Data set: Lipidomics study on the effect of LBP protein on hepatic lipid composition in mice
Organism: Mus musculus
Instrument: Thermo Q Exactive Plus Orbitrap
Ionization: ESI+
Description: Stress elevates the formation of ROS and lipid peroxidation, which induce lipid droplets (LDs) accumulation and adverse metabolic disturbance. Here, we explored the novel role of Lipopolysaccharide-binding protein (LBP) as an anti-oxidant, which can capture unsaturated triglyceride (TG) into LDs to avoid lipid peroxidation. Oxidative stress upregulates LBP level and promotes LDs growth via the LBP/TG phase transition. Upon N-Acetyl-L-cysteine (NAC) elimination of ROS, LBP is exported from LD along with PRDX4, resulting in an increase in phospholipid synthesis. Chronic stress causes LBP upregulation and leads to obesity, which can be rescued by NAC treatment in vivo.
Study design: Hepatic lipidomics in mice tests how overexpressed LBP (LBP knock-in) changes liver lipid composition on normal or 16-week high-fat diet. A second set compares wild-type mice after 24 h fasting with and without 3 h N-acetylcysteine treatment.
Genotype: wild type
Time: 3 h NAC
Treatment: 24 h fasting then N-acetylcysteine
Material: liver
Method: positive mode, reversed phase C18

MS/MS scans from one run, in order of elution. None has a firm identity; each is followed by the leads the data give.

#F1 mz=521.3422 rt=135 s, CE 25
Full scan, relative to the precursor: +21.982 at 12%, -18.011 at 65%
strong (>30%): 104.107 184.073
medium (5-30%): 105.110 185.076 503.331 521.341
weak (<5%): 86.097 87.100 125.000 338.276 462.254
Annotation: A weak lead: LPC 18:2, C26H50NO7P, [M+H]+. What was isolated is the M+1 isotope of that ion. Estimated probability 0.69.

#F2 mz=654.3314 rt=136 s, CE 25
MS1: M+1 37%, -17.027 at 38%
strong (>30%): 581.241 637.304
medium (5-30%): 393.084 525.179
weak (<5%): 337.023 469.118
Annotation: Tentatively CC(C)(C)c1ccc(OP2(=O)OCC3(CO2)COP(=O)(Oc2ccc(C(C)(C)C)cc2C(C)(C)C)OC3)c(C(C)(C)C)c1 (C33H50O8P2, [M+NH4]+). Estimated probability 0.63.
Fragment ions: m/z 525.179 C25H35O8P2+; m/z 581.241 C29H43O8P2+ (C4H11N lost); m/z 637.304 C33H51O8P2+ (NH3 lost)
Possible structures for C33H50O8P2 [M+NH4]+ (probability): CC(C)(C)c1ccc(OP2(=O)OCC3(CO2)COP(=O)(Oc2ccc(C(C)(C)C)cc2C(C)(C)C)OC3)c(C(C)(C)C)c1 63%; not listed 37%

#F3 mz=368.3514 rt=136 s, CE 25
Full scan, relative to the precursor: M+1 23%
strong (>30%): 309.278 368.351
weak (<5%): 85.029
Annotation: Composition C23H46NO2+; not identified further.

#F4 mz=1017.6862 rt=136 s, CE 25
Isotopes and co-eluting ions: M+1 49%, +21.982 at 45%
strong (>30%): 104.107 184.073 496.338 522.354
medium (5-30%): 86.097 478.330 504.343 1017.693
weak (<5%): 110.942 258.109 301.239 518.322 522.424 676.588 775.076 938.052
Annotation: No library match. No confident formula. By mass alone: 104.107 C5H14NO+, 86.097 C5H12N+. Often a marker: 104.107 (choline); isomers are possible.

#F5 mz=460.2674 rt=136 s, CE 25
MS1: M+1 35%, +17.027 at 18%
strong (>30%): 119.086
medium (5-30%): 135.080 281.139 415.209 417.237
weak (<5%): 91.054 107.085 111.044 129.055 133.065 146.981 147.065 176.992 227.906 301.228 314.275 349.107 399.227
Annotation: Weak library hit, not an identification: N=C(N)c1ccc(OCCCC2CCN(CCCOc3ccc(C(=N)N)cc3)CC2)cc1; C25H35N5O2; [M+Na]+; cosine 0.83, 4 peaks. No confident formula. By mass alone: 119.086 C9H11+.

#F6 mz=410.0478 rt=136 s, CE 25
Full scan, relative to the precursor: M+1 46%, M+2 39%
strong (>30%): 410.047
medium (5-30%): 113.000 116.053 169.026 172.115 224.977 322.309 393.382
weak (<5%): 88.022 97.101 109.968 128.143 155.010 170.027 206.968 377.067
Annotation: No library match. No confident formula. By mass alone: 128.143 C8H18N+, 97.101 C7H13+.

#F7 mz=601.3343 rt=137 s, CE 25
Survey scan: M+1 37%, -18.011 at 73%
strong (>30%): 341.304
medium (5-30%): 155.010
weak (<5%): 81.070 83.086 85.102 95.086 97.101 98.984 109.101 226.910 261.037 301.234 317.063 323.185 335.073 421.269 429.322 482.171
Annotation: Composition C27H54O12P+; not identified further.

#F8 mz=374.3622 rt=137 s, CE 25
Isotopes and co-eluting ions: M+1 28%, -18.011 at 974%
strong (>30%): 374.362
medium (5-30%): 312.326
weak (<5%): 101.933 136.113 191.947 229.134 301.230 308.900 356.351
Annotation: Tentative composition C22H48NO3+. Another ion of the same compound would help confirm this. Estimated probability 0.55.
Fragment ions: m/z 136.113 C9H14N+; m/z 312.326 C20H42NO+ (C2H6O2 lost); m/z 374.362 C22H48NO3+ precursor

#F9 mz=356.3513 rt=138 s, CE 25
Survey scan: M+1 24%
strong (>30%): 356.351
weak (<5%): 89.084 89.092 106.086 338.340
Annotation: Composition C22H46NO2+; not identified further. This scan alone may not settle the call.

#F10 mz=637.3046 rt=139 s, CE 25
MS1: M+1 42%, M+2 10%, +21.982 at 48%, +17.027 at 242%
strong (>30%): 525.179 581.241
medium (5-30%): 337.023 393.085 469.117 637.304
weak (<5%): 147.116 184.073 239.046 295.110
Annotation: Tentative composition C33H51O8P2+. Another ion of the same compound would help confirm this. Estimated probability 0.74.
Fragment ions: m/z 469.117 C21H27O8P2+; m/z 525.179 C25H35O8P2+; m/z 581.241 C29H43O8P2+ (C4H8 lost); m/z 637.304 C33H51O8P2+ precursor

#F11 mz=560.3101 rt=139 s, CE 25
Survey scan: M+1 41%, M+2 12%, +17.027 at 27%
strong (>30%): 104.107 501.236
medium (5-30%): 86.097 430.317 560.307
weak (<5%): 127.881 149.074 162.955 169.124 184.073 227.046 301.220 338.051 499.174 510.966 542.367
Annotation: A weak lead: LPC 18:1, C26H52NO7P, [M+K]+. Another ion of the same compound would help confirm this. Estimated probability 0.51.
Fragment ions: m/z 86.097 C5H12N+; m/z 104.107 C5H14NO+; m/z 162.955 C2H5KO4P+; m/z 560.307 C26H52KNO7P+ precursor

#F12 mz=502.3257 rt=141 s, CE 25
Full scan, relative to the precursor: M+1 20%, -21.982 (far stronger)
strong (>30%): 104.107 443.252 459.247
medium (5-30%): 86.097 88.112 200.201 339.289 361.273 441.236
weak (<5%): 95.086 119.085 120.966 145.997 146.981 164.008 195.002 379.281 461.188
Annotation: Probably LPC O-16:1, C24H50NO6P, as [M+Na]+. Estimated probability 0.81.
Fragment ions: m/z 86.097 C5H12N+; m/z 88.112 C5H14N+; m/z 104.107 C5H14NO+; m/z 200.201 C12H26NO+; m/z 443.252 C21H41NaO6P+ (C3H9N lost)

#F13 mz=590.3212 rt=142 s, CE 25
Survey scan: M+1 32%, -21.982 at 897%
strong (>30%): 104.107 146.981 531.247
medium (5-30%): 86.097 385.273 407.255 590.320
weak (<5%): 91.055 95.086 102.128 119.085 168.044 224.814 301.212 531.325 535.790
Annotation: A weak lead: LPC 22:6, C30H50NO7P, [M+Na]+. Estimated probability 0.62.
Fragment ions: m/z 86.097 C5H12N+; m/z 104.107 C5H14NO+; m/z 146.981 C2H5NaO4P+; m/z 531.247 C27H41NaO7P+ (C3H9N lost); m/z 590.320 C30H50NNaO7P+ precursor

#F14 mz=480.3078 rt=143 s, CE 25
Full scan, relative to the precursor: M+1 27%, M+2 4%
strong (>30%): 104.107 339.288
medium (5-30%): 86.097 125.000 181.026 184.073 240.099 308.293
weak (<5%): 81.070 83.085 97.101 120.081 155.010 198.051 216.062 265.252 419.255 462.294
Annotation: Composition C23H47NO7P+; not identified further. Likely class: Glycerophospholipids. Estimated probability 1.00.
Fragment ions: m/z 86.097 C5H12N+; m/z 104.107 C5H14NO+; m/z 125.000 C2H6O4P+; m/z 155.010 C3H8O5P+; m/z 181.026 C5H10O5P+; m/z 184.073 C5H15NO4P+

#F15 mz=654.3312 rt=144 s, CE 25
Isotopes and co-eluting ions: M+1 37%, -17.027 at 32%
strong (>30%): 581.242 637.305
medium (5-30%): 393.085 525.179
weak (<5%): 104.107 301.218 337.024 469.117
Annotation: Tentatively CC(C)(C)c1ccc(OP2(=O)OCC3(CO2)COP(=O)(Oc2ccc(C(C)(C)C)cc2C(C)(C)C)OC3)c(C(C)(C)C)c1 (C33H50O8P2, [M+NH4]+). Estimated probability 0.62.
Fragment ions: m/z 525.179 C25H35O8P2+; m/z 581.242 C29H43O8P2+ (C4H11N lost); m/z 637.305 C33H51O8P2+ (NH3 lost)
Possible structures for C33H50O8P2 [M+NH4]+ (probability): CC(C)(C)c1ccc(OP2(=O)OCC3(CO2)COP(=O)(Oc2ccc(C(C)(C)C)cc2C(C)(C)C)OC3)c(C(C)(C)C)c1 62%; not listed 38%

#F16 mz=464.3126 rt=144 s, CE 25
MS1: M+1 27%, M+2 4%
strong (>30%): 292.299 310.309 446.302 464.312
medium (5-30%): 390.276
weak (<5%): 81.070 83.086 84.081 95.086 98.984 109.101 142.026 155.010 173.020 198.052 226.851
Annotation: C23H47NO6P+; most likely C23H46NO6P as [M+H]+. No structure assigned.

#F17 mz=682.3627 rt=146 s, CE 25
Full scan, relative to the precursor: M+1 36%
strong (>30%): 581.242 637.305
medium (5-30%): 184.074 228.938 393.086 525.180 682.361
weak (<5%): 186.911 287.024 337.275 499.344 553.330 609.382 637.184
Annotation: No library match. Ranked ion formulas (unconfirmed): C44H48N3O4+, score 0.12.

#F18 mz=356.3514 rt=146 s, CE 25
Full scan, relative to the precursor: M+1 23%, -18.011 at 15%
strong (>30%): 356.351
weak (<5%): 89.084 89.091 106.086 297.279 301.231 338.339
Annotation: Tentative composition C22H46NO2+. Estimated probability 0.66.
Fragment ions: m/z 106.086 C4H12NO2+; m/z 297.279 C19H37O2+ (C3H9N lost); m/z 356.351 C22H46NO2+ precursor
Possible structures for C22H45NO2 [M+H]+ (probability): n-oleyldiethanolamine, CCCCCCCCC=CCCCCCCCCN(CCO)CCO 48%; not listed 52%

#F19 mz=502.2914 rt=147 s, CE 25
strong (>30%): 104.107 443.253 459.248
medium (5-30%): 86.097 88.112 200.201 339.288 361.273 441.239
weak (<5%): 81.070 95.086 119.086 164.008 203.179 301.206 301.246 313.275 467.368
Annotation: Probably LPE 18:1, C23H46NO7P, as [M+Na]+. Estimated probability 0.84. The spectrum may be mixed.
Fragment ions: m/z 86.097 C5H12N+; m/z 88.112 C5H14N+; m/z 104.107 C5H14NO+; m/z 200.201 C12H26NO+; m/z 361.273 C21H38NaO3+; m/z 441.239 C21H39NaO6P+ (C2H7NO lost); m/z 443.253 C21H41NaO6P+ (C2H5NO lost); m/z 459.248 C21H41NaO7P+ (C2H5N lost)

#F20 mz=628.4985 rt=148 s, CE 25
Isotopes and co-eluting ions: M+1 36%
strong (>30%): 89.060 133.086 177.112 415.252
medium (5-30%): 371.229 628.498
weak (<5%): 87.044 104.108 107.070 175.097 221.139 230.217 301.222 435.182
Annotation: Tentatively CCCCCCCCCCCCCCOCCOCCOCCOCCOCCOCCOCCOCCOCCO or a related isomer (C32H66O10, [M+NH4]+). Likely class: Organooxygen compounds. Estimated probability 0.65.
Fragment ions: m/z 89.060 C4H9O2+; m/z 133.086 C6H13O3+; m/z 177.112 C8H17O4+; m/z 221.139 C10H21O5+; m/z 371.229 C16H35O9+; m/z 628.498 C32H70NO10+ precursor
Possible structures for C32H66O10 [M+NH4]+ (probability): CCCCCCCCCCCCCCOCCOCCOCCOCCOCCOCCOCCOCCOCCO 65%; not listed 35%

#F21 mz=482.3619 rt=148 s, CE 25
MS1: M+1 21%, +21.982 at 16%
strong (>30%): 104.107 482.357
medium (5-30%): 89.060 133.086 184.073 283.174 341.296 421.208
weak (<5%): 86.097 105.110 125.000 167.979 177.112 339.288 340.293 421.268
Annotation: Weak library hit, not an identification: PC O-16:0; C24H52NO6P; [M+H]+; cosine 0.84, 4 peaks. No confident formula. By mass alone: 104.107 C5H14NO+, 89.060 C4H9O2+. Often a marker: 104.107 (choline); isomers are possible.

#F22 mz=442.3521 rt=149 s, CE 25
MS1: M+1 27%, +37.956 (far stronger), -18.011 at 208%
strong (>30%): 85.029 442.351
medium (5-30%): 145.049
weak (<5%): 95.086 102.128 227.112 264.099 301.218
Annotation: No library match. Ranked ion formulas (unconfirmed): C25H48NO5+, score 0.48. By mass alone: 102.128 C6H16N+, 95.086 C7H11+, 85.029 C4H5O2+.

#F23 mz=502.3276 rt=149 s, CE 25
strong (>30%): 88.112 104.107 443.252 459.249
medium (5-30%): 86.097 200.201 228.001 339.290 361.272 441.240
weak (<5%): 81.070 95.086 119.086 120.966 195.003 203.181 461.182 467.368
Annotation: Probably LPC O-16:1, C24H50NO6P, as [M+Na]+. Estimated probability 0.79. The spectrum may be mixed.
Fragment ions: m/z 86.097 C5H12N+; m/z 88.112 C5H14N+; m/z 104.107 C5H14NO+; m/z 119.086 C9H11+; m/z 200.201 C12H26NO+; m/z 339.290 C21H39O3+; m/z 443.252 C21H41NaO6P+ (C3H9N lost)

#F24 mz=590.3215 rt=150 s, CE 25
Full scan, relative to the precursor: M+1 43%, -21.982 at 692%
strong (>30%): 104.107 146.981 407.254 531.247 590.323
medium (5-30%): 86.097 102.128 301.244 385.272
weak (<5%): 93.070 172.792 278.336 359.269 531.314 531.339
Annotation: Composition C30H50NNaO7P+; not identified further. Likely class: Glycerophospholipids. Estimated probability 0.97.
Fragment ions: m/z 86.097 C5H12N+; m/z 102.128 C6H16N+; m/z 104.107 C5H14NO+; m/z 146.981 C2H5NaO4P+; m/z 407.254 C18H41NaO6P+; m/z 590.323 C30H50NNaO7P+ precursor

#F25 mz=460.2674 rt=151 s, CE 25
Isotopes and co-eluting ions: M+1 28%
strong (>30%): 119.086
medium (5-30%): 135.080 415.211 417.236 460.272
weak (<5%): 81.034 83.049 107.086 111.044 117.070 129.054 133.064 147.064 176.992 281.137 301.230 399.226
Annotation: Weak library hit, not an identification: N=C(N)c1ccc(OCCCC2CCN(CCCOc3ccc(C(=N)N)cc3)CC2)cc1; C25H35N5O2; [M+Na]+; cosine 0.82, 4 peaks. No confident formula. By mass alone: 119.086 C9H11+.
